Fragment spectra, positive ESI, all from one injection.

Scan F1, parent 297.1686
- 57.0705 44 (C4H9+)
- 69.0705 51 (C5H9+)
- 81.0702 38 (C6H9+)
- 83.0860 32 (C6H11+)
- 85.0652 33 (C5H9O+)
- 95.0492 31 (C6H7O+)
- 95.0859 54 (C7H11+)
- 99.0442 30 (C5H7O2+)
- 109.1011 42 (C8H13+)
- 111.0440 33 (C6H7O2+)
- 111.0803 38 (C7H11O+)
- 113.0596 36 (C6H9O2+)
- 119.0856 25 (C9H11+)
- 120.0554 38
- 130.9790 24
- 139.0751 29 (C8H11O2+)
- 140.0491 40
- 148.9891 40
- 149.0957 28 (C10H13O+)
- 261.1478 48
- 281.0504 88
- 283.0291 100
ID: Best ion formula, uncertain: C16H25O5+. Retention 103 s.

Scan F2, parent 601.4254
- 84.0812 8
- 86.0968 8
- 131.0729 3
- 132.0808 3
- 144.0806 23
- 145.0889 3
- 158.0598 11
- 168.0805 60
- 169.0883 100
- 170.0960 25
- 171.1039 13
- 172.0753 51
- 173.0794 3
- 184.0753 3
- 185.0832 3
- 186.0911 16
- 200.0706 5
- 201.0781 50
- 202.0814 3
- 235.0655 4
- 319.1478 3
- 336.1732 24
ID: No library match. No formula scored well. Fragments with one fitting formula: 144.0806 C10H10N+, 86.0968 C5H12N+, 84.0812 C5H10N+. Retention 45 s.

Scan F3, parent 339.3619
- 55.0550 11 (C4H7+)
- 57.0706 61 (C4H9+)
- 69.0704 100 (C5H9+)
- 71.0861 61 (C5H11+)
- 81.0704 11 (C6H9+)
- 83.0861 53 (C6H11+)
- 84.0812 8
- 85.1016 39 (C6H13+)
- 86.0969 4
- 89.0601 3
- 95.0857 8 (C7H11+)
- 97.1016 52 (C7H13+)
- 99.0078 9
- 109.1014 5 (C8H13+)
- 111.1170 34 (C8H15+)
- 125.1329 14 (C9H17+)
- 180.9799 5
- 198.9903 7
- 204.0878 8
- 236.9856 8
- 304.0219 3
- 322.0347 11
ID: A weak lead: FOH 23:1, C23H46O, [M+H]+. Retention 48 s.

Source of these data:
Source given for the study: environmental samples
Method: carboxylic derivatization
Study: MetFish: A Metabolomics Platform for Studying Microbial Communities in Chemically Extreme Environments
